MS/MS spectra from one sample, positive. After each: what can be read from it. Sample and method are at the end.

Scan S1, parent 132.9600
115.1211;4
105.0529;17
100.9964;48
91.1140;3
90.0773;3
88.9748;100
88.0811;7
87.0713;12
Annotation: Reads as inorganic or metal-containing ion. A better scan would help confirm this. RT = 539 s

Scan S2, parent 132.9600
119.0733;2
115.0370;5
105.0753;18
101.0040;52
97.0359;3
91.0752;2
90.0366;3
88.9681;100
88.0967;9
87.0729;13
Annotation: Reads as inorganic or metal-containing ion. A better scan would help confirm this. RT = 542 s

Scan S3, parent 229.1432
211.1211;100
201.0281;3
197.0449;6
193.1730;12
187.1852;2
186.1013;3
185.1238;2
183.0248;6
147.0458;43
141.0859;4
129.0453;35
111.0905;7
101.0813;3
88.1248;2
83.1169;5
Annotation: Ion formula probably C12H21O4+. A better scan would help confirm this. Some main peaks are unassigned, so the spectrum may be mixed. RT = 544 s

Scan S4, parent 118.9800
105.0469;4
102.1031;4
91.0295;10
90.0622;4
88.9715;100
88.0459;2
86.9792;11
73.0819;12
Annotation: Reads as inorganic or metal-containing ion. A better scan would help confirm this. RT = 543 s

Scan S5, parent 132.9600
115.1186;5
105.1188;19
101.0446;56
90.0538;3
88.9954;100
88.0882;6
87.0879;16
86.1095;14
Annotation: Reads as inorganic or metal-containing ion. A better scan would help confirm this. RT = 543 s

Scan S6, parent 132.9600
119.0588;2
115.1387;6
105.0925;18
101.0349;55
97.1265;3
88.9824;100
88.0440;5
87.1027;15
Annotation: Reads as inorganic or metal-containing ion. A better scan would help confirm this. RT = 545 s

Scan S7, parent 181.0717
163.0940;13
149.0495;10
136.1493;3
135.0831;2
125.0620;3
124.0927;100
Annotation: Composition C7H9N4O2+; not identified further. A better scan would help confirm this. Some main peaks are unassigned, so the spectrum may be mixed. RT = 542 s

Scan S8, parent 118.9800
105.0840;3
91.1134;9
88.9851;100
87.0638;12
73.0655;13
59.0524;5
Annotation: Reads as inorganic or metal-containing ion. RT = 544 s

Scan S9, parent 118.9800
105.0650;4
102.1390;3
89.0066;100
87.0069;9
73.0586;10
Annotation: Reads as inorganic or metal-containing ion. A better scan would help confirm this. RT = 540 s

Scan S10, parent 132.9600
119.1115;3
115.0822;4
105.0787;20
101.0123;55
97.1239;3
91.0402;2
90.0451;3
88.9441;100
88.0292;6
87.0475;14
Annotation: Reads as inorganic or metal-containing ion. A better scan would help confirm this. RT = 544 s

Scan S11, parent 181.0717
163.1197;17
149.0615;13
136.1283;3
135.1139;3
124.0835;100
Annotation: Composition C7H9N4O2+; not identified further. A better scan would help confirm this. Some main peaks are unassigned, so the spectrum may be mixed. RT = 541 s

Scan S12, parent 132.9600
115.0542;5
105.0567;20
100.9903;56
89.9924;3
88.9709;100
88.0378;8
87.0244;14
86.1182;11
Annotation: Reads as inorganic or metal-containing ion. A better scan would help confirm this. RT = 540 s

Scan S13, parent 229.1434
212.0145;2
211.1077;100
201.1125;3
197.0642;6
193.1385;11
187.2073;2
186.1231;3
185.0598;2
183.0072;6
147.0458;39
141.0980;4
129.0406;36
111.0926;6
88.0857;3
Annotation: Ion formula probably C12H21O4+. A better scan would help confirm this. Some main peaks are unassigned, so the spectrum may be mixed. RT = 543 s

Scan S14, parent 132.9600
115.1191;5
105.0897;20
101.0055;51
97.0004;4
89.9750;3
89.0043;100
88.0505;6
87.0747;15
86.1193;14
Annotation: Reads as inorganic or metal-containing ion. A better scan would help confirm this. RT = 541 s

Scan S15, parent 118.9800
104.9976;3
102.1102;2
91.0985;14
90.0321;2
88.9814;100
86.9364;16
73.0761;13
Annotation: Reads as inorganic or metal-containing ion. A better scan would help confirm this. RT = 542 s

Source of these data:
Organism: Homo sapiens
Mass spectrometer: LTQ Orbitrap Velos (Thermo Scientific)
Study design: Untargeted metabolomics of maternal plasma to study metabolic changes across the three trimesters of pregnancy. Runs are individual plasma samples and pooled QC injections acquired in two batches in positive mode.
Material: maternal plasma
Study: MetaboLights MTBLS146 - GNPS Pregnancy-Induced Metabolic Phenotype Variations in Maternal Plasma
Tags: Homo sapiens
Accession: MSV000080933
